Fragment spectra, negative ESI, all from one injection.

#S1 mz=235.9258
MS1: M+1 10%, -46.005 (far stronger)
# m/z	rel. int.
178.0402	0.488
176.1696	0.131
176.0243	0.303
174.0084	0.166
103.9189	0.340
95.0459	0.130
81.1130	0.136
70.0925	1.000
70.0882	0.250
Reads as inorganic or metal-containing ion. This scan alone may not settle the call. Elutes at 6.3 min. Collision energy 21.5.

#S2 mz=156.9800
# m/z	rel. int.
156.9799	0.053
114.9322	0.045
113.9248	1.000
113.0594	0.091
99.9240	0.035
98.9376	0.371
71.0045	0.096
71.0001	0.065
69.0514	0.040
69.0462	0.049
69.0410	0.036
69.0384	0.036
Reads as inorganic or metal-containing ion. Elutes at 6.3 min. Collision energy 21.5.

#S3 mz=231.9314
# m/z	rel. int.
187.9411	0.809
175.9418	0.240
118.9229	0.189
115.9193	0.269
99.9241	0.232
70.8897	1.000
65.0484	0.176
Reads as inorganic or metal-containing ion. This scan alone may not settle the call. Elutes at 6.3 min. Collision energy 21.5.

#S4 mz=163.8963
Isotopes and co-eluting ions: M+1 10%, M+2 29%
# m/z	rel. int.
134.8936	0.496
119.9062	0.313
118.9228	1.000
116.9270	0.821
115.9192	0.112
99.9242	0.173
Reads as inorganic or metal-containing ion. Elutes at 6.3 min. Collision energy 21.5.

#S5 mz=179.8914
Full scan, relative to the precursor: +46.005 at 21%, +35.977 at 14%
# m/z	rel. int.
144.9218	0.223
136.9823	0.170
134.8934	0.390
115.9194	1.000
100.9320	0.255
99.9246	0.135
Reads as inorganic or metal-containing ion. Elutes at 6.3 min. Collision energy 21.5.

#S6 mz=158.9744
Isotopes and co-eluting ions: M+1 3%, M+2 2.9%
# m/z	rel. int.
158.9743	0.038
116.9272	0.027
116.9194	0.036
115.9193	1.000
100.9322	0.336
Reads as inorganic or metal-containing ion. Elutes at 6.3 min. Collision energy 21.5.

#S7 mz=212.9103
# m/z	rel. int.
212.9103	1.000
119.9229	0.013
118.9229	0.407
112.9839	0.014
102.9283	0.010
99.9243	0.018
Reads as inorganic or metal-containing ion. Elutes at 6.3 min. Collision energy 21.5.

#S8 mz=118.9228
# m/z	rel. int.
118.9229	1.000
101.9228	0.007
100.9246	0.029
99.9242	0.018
Reads as inorganic or metal-containing ion. Elutes at 6.3 min. Collision energy 21.5.

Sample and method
Species: Solanum lycopersicum
Acquired on: Thermo Q Exactive Plus Orbitrap
This injection: extract: isopropanol/chloroform/methanol lipid extraction; material: roots; method: C30 reversed phase, negative mode; treatment: control (no waterlogging); strain: Moneymaker; chromatography: Reversed phase; Thermo Accucore C30 (150 x 2.1mm,2.6um)
Study: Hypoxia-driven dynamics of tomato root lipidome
